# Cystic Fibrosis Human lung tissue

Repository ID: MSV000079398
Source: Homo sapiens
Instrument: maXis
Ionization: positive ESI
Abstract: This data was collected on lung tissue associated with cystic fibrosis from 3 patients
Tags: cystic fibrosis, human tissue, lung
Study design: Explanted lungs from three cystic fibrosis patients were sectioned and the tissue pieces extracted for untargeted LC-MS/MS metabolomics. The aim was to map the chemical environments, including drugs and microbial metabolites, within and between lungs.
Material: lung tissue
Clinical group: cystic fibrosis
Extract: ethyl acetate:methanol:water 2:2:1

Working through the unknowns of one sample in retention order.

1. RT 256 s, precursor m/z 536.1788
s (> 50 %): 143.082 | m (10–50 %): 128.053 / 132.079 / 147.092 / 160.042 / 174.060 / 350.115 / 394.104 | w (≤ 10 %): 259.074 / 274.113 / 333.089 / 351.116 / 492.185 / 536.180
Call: [M+H]+ of C23H29N5O8S; probably CCN1CCN(C(=O)NC(C(=O)NC(C(=O)O)C2NC(C(=O)O)C(C)(C)S2)c2ccccc2)C(=O)C1=O or a near isomer. Estimated probability 0.74.
Peak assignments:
  536.180 precursor
  333.089 C16H17N2O4S+
  160.042 C6H10NO2S+
  147.092 C9H11N2+
  143.082 C6H11N2O2+
  128.053 C6H10NS+
Candidates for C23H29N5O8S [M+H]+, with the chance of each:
  CCN1CCN(C(=O)NC(C(=O)NC(C(=O)O)C2NC(C(=O)O)C(C)(C)S2)c2ccccc2)C(=O)C1=O: 74%
  none of these: 26%

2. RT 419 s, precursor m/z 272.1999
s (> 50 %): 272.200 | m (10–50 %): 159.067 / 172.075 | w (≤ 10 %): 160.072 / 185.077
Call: [M+H]+ of C18H25NO; best candidate, uncertain: 2-Nonylquinolin-4(1h)-One, CCCCCCCCCc1cc(=O)c2ccccc2[nH]1. Estimated probability 0.62.
Peak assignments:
  272.200 precursor
  172.075 C11H10NO+
  159.067 C10H9NO+•
Candidates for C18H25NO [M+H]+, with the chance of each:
  2-Nonylquinolin-4(1h)-One, CCCCCCCCCc1cc(=O)c2ccccc2[nH]1: 62%
  3-methyl-2-octyl-1H-quinolin-4-one, CCCCCCCCc1[nH]c2ccccc2c(=O)c1C: 4%
  none of these: 34%

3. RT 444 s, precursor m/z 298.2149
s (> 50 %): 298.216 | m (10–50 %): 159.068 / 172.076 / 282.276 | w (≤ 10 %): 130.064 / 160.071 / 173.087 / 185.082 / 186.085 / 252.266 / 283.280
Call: Ion C20H28NO+, likely [M+H]+ of C20H27NO; structure open.

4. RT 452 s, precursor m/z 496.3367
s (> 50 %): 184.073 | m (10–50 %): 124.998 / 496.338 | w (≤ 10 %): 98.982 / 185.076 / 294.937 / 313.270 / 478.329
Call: Ion formula probably C24H51NO7P+. This ion alone may not settle the call. Estimated probability 0.81.
Peak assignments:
  496.338 precursor
  478.329 C24H49NO6P+ (loss of H2O)

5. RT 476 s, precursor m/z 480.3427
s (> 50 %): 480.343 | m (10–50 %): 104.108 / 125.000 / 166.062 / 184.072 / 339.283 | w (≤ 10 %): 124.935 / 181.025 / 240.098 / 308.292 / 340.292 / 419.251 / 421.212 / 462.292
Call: Ion C24H51NO6P+, likely [M+H]+ of C24H50NO6P; structure open. This scan alone may not settle the call. Estimated probability 0.88.
Peak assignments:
  480.343 precursor
  240.098 C8H19NO5P+
  181.025 C5H10O5P+
  166.062 C5H13NO3P+

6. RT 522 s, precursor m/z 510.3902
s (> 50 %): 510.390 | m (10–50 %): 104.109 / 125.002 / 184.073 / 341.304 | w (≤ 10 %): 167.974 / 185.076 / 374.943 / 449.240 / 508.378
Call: Likely the lipid LPC O-18:0 (C26H56NO6P, [M+H]+). Estimated probability 0.73.
Peak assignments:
  510.390 precursor
  341.304 C21H41O3+

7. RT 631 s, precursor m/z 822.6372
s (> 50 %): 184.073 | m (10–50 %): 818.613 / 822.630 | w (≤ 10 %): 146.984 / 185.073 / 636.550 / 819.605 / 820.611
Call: Ion C48H89NO7P+, likely [M+H]+ of C48H88NO7P; structure open. This scan alone may not settle the call. Estimated probability 0.86.
Peak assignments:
  822.630 precursor
  636.550 C39H75NO3P+

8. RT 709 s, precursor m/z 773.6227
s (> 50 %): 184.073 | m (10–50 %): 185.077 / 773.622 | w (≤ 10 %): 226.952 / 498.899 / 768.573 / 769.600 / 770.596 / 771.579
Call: A weak lead: PC O-36:2, C44H86NO7P, [M+H]+. What was isolated is the M+1 isotope of that ion. Estimated probability 0.65.

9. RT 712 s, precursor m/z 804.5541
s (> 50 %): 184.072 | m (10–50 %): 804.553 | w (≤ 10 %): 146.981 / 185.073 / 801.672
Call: Likely the lipid PC 38:7 (C46H78NO8P, [M+H]+). This scan alone may not settle the call. Estimated probability 0.80.

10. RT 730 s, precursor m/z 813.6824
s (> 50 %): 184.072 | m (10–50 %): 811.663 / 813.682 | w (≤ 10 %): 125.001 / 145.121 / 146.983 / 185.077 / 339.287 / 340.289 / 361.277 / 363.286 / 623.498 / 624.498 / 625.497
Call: Likely the lipid SM 42:2;O2 (C47H93N2O6P, [M+H]+). Estimated probability 0.86.
Peak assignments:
  813.682 precursor
  625.497 C37H70O5P+
  339.287 C21H39O3+
  145.121 C8H17O2+

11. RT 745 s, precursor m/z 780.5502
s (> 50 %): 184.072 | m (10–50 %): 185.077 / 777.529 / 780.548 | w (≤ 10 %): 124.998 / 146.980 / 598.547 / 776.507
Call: Ion C44H79NO8P+, likely [M+H]+ of C44H78NO8P; structure open. Likely class: Glycerophospholipids. This scan alone may not settle the call. Estimated probability 0.86.

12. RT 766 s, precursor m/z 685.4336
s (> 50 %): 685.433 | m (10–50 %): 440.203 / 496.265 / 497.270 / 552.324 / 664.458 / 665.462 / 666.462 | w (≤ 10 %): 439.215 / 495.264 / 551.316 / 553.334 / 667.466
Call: Ion formula probably C42H63NaO4P+.

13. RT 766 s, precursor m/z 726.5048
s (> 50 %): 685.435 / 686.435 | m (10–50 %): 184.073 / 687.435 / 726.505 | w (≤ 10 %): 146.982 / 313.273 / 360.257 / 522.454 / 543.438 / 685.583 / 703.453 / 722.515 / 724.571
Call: Ion formula probably C40H73NO8P+. This scan alone may not settle the call. Some main peaks are unassigned, so the spectrum may be mixed.

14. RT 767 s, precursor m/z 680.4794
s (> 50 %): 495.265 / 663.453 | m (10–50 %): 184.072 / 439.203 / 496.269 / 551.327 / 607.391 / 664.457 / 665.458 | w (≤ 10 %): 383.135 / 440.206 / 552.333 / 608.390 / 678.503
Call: Likely Tris(2,4-di-tert-butylphenyl)phosphate, CC(C)(C)c1ccc(OP(=O)(Oc2ccc(C(C)(C)C)cc2C(C)(C)C)Oc2ccc(C(C)(C)C)cc2C(C)(C)C)c(C(C)(C)C)c1 (C42H63O4P, [M+NH4]+). Estimated probability 0.78.
Peak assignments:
  663.453 C42H64O4P+ (loss of NH3)
  608.390 C37H55NO4P+ (loss of C5H12)
  607.391 C38H56O4P+ (loss of C4H11N)
  551.327 C34H48O4P+
  495.265 C30H40O4P+
  439.203 C26H32O4P+
Candidates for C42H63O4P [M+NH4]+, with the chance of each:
  Tris(2,4-di-tert-butylphenyl)phosphate, CC(C)(C)c1ccc(OP(=O)(Oc2ccc(C(C)(C)C)cc2C(C)(C)C)Oc2ccc(C(C)(C)C)cc2C(C)(C)C)c(C(C)(C)C)c1: 78%
  none of these: 22%

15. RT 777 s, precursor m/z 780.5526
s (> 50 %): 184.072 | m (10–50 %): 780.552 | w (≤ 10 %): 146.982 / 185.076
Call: Ion formula probably C44H79NO8P+. This scan alone may not settle the call. Estimated probability 0.62.

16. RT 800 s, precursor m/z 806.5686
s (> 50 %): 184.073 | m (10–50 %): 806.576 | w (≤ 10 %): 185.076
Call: Ion C46H81NO8P+, likely [M+H]+ of C46H80NO8P; structure open. Likely class: Glycerophospholipids. Estimated probability 0.87.

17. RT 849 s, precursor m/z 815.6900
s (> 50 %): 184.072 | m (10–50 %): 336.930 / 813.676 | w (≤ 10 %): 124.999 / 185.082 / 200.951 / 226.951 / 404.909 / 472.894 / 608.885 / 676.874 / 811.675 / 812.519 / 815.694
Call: A weak lead: SM 42:2;O2, C47H93N2O6P, [M+H]+. What was isolated is the M+2 isotope of that ion. Estimated probability 0.59.

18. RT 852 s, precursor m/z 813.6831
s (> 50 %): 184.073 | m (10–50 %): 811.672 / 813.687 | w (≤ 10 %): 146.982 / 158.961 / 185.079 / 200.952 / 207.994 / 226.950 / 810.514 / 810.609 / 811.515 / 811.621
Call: Likely the lipid SM 42:2;O2 (C47H93N2O6P, [M+H]+). Estimated probability 0.83.

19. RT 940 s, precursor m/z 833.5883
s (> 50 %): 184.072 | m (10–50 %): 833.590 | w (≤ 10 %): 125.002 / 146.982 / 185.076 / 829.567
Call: Likely the lipid PC 40:7 (C48H82NO8P, [M+H]+). What was isolated is the M+1 isotope of that ion. Estimated probability 0.90.

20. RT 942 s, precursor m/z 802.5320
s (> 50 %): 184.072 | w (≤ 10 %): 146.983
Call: Likely the lipid PC 38:8 (C46H76NO8P, [M+H]+). Estimated probability 0.82.

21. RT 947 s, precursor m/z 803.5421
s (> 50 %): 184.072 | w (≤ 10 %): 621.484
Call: A weak lead: PC 38:8, C46H76NO8P, [M+H]+. What was isolated is the M+1 isotope of that ion. Estimated probability 0.66.

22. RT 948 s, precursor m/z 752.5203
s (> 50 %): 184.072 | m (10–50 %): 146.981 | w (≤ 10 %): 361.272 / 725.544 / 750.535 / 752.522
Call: Ion C42H75NO8P+, likely [M+H]+ of C42H74NO8P; structure open. This scan alone may not settle the call. Estimated probability 0.75.
Peak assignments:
  752.522 precursor
  361.272 C23H37O3+

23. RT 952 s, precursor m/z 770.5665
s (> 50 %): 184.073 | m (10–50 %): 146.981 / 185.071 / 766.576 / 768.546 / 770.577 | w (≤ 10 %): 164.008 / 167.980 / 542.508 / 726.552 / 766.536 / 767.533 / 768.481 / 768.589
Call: Ion formula probably C43H81NO8P+.

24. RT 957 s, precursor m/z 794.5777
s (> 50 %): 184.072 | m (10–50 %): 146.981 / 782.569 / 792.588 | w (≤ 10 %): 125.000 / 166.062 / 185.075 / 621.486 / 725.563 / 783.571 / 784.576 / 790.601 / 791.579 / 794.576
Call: A weak lead: PC 34:1;O2, C42H82NO10P, [M+H]+. What was isolated is the M+2 isotope of that ion. Estimated probability 0.61.

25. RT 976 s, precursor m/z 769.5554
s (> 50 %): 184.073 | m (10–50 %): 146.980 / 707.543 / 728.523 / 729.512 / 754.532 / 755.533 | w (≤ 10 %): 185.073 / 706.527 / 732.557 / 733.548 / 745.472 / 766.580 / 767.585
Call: Ion formula probably C43H79NO8P+.

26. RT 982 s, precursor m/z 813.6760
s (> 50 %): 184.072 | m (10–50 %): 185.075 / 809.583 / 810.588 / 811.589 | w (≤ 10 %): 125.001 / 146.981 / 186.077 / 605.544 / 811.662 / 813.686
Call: Composition C47H94N2O6P+; not identified further.

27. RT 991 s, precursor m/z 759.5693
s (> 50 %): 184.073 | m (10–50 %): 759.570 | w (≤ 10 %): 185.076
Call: Likely the lipid PC 34:2 (C42H80NO8P, [M+H]+). What was isolated is the M+1 isotope of that ion. Estimated probability 0.90.

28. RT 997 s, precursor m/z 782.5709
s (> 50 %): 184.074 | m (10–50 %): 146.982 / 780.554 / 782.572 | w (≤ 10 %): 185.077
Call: Ion formula probably C44H81NO8P+. Estimated probability 0.70.

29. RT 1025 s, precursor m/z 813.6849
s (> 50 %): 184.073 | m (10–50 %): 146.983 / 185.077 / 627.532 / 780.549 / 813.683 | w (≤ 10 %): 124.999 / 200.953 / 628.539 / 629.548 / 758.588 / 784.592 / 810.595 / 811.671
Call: Ion C47H94N2O6P+, likely [M+H]+ of C47H93N2O6P; structure open. Likely class: Sphingolipids. Estimated probability 0.90.

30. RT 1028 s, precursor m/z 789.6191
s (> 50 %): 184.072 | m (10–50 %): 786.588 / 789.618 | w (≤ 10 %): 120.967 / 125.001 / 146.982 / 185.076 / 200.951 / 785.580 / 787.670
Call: Likely the lipid PC 36:1 (C44H86NO8P, [M+H]+). What was isolated is the M+1 isotope of that ion. Estimated probability 0.76.
